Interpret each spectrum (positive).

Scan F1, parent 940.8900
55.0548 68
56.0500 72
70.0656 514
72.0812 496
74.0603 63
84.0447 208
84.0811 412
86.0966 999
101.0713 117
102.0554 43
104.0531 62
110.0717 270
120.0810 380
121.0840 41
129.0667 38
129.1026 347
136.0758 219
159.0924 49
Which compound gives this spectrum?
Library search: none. No formula scored well. By mass alone: 136.0758 C8H10NO+, 129.1026 C6H13N2O+, 120.0810 C8H10N+, 110.0717 C5H8N3+, 101.0713 C4H9N2O+, 86.0966 C5H12N+, 84.0811 C5H10N+, 84.0447 C4H6NO+, 74.0603 C3H8NO+, 72.0812 C4H10N+, 70.0656 C4H8N+, 56.0500 C3H6N+, 55.0548 C4H7+. Retention time: 327 s.

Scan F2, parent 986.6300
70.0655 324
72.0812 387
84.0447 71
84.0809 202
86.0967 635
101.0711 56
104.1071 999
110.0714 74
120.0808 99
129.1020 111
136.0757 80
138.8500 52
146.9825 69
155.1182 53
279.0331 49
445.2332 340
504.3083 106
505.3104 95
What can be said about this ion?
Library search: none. No formula scored well. By mass alone: 155.1182 C8H15N2O+, 136.0757 C8H10NO+, 120.0808 C8H10N+, 110.0714 C5H8N3+, 104.1071 C5H14NO+, 101.0711 C4H9N2O+, 86.0967 C5H12N+, 84.0809 C5H10N+, 84.0447 C4H6NO+, 72.0812 C4H10N+, 70.0655 C4H8N+. Retention time: 355 s.

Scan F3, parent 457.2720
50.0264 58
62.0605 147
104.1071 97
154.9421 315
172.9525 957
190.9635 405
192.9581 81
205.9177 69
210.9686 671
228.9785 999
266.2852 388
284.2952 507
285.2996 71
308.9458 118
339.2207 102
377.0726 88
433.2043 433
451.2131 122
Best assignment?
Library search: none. No formula scored well. By mass alone: 104.1071 C5H14NO+, 62.0605 C2H8NO+. Retention time: 379 s.

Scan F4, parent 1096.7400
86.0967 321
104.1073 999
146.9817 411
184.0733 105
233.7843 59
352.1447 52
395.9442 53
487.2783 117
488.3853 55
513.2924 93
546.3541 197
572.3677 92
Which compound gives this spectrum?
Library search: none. No formula scored well. By mass alone: 104.1073 C5H14NO+, 86.0967 C5H12N+. Retention time: 411 s.

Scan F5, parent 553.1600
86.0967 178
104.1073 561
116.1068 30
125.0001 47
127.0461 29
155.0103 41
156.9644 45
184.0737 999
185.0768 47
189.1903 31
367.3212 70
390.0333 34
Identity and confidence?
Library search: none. No formula scored well. By mass alone: 104.1073 C5H14NO+, 86.0967 C5H12N+. Retention time: 445 s.

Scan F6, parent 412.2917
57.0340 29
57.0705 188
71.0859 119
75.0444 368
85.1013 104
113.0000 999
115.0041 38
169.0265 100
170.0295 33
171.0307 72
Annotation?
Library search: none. No formula scored well. By mass alone: 85.1013 C6H13+, 75.0444 C3H7O2+, 71.0859 C5H11+, 57.0705 C4H9+. Retention time: 448 s.

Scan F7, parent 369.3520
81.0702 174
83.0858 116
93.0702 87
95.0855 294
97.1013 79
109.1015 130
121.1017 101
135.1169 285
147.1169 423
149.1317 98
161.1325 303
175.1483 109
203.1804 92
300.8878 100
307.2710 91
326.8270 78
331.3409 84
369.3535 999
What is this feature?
Tentatively 5-beta-cholestan-3-beta,6-beta-diol, CC(C)CCCC(C)C1CCC2C3CC(O)C4CC(O)CCC4(C)C3CCC12C or a related isomer (C27H48O2, [M+H-2H2O]+). Class: Steroids and steroid derivatives. Retention time: 596 s.
Assigned peaks: 81.0702 = C6H9+; 83.0858 = C6H11+; 93.0702 = C7H9+; 95.0855 = C7H11+; 97.1013 = C7H13+; 109.1015 = C8H13+; 121.1017 = C9H13+; 135.1169 = C10H15+; 147.1169 = C11H15+; 149.1317 = C11H17+; 161.1325 = C12H17+; 175.1483 = C13H19+; 203.1804 = C15H23+; 369.3535 = C27H45+ precursor

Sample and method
Organism: Mus musculus
Instrument: Q Exactive
Preparation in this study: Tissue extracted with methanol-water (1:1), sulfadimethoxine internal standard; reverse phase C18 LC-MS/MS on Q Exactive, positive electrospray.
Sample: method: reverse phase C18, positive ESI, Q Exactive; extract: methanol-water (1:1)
Study: ABX 3D Mouse Plates 1-16
